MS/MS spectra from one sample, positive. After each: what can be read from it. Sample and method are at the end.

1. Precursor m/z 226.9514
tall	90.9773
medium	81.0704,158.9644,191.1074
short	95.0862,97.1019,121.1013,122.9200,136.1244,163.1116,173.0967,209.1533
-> Likely salt cluster ion: C3HO4F3Na3+. RT 13.0 min. CE 25.

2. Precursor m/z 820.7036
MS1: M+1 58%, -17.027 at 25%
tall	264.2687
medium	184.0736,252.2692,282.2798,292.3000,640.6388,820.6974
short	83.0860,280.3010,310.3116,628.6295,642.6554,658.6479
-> The ion is C50H94NO7+. RT 13.0 min. CE 25.

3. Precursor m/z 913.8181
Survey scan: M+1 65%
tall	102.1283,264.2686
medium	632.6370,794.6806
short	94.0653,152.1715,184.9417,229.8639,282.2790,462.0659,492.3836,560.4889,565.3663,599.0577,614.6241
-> Ion C54H109N2O8+, likely [M+NH4]+ of C54H105NO8; structure open. RT 13.1 min. CE 25.
Peaks:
  632.6370 C42H82NO2+
  102.1283 C6H16N+

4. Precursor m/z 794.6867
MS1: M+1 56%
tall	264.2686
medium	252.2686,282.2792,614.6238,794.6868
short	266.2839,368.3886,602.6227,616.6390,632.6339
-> The ion is C48H92NO7+. RT 13.0 min. CE 25.

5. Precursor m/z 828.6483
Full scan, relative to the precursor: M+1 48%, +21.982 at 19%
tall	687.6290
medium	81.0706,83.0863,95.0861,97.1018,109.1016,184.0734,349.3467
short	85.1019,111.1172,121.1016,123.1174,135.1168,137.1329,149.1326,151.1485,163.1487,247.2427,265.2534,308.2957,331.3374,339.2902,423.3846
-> The ion is C47H91NO8P+. RT 13.0 min. CE 25.

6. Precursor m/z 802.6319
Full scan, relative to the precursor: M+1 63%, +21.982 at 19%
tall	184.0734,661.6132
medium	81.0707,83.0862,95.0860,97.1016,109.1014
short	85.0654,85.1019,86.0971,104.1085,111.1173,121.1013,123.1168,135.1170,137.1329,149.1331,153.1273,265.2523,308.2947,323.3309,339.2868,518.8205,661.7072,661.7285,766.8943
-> The ion is C45H89NO8P+. RT 13.0 min. CE 25.

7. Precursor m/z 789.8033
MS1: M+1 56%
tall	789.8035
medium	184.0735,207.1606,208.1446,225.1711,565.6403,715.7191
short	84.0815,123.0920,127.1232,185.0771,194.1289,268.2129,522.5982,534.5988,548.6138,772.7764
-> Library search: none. Formula: undetermined. Small ions: 127.1232 C7H15N2+, 123.0920 C7H11N2+, 84.0815 C5H10N+. RT 13.1 min. CE 25.

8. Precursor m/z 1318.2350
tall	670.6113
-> The ion is C84H162N2NaO6+. Another ion of the same compound would help confirm this. Some main peaks are unassigned, so the spectrum may be mixed. RT 13.0 min. CE 25.

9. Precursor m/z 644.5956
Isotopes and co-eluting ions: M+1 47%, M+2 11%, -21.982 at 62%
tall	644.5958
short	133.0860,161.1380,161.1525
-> The ion is C40H79NNaO3+. Another ion of the same compound would help confirm this. RT 13.0 min. CE 25.

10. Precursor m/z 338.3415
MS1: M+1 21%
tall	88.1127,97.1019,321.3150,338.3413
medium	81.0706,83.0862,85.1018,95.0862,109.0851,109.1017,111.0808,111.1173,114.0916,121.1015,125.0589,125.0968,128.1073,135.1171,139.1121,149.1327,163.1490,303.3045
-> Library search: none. Formula: undetermined. Small ions: 139.1121 C9H15O+, 135.1171 C10H15+, 128.1073 C7H14NO+, 125.0968 C8H13O+, 121.1015 C9H13+, 114.0916 C6H12NO+, 111.1173 C8H15+, 111.0808 C7H11O+, 109.1017 C8H13+, 97.1019 C7H13+, 95.0862 C7H11+, 88.1127 C5H14N+, 85.1018 C6H13+, 83.0862 C6H11+, 81.0706 C6H9+. RT 13.1 min. CE 25.

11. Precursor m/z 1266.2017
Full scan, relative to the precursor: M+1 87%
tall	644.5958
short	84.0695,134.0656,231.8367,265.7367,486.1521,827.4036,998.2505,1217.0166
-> Ion formula probably C80H158N2NaO6+. Another ion of the same compound would help confirm this. Some main peaks are unassigned, so the spectrum may be mixed. RT 13.1 min. CE 25.

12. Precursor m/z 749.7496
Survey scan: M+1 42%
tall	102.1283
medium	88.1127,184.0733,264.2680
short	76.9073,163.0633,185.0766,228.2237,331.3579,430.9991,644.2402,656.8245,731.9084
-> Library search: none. Ranked ion formulas (unconfirmed): C48H97N2O3+ (score 0.44, explains 40%). Small ions: 102.1283 C6H16N+, 88.1127 C5H14N+. RT 13.0 min. CE 25.

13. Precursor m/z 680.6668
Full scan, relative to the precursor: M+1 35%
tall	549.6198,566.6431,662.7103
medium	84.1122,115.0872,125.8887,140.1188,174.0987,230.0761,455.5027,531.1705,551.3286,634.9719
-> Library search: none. Formula: undetermined. Small ions: 140.1188 C7H14N3+, 115.0872 C5H11N2O+. RT 13.1 min. CE 25.

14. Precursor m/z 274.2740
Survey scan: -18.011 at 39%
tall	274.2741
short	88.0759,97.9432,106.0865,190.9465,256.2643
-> [M+H]+ of C16H35NO2; a weak lead is Lauryldiethanolamine, CCCCCCCCCCCCN(CCO)CCO or something close to it. RT 13.0 min. CE 25.
Peaks:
  274.2741 C16H36NO2+ precursor
  256.2643 C16H34NO+ loss of H2O
  106.0865 C4H12NO2+
  88.0759 C4H10NO+
Ranked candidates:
  Lauryldiethanolamine, CCCCCCCCCCCCN(CCO)CCO as [M+H]+, p=0.63
  Palmitic acid, CCCCCCCCCCCCCCCC(=O)O as [M+NH4]+, p=0.09
  something else, p=0.28

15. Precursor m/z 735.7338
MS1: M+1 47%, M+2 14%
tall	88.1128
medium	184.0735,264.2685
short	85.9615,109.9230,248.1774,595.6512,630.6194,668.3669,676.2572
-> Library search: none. Ranked ion formulas (unconfirmed): C47H95N2O3+ (score 0.60, explains 41%). The first would be C47H94N2O3 as [M+H]+. Small ions: 88.1128 C5H14N+. RT 13.0 min. CE 25.

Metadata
MS platform: Thermo Q Exactive Orbitrap
This injection: method: positive ion mode; run type: pooled QC; sample source: Renal cancer cells (RCC4) Factor Value[Ion; material: Renal cancer cells (RCC4); chromatography: Reversed phase; ACQUITY UPLC CSH C18 (150 x 2.1mm,1.7um)
Project: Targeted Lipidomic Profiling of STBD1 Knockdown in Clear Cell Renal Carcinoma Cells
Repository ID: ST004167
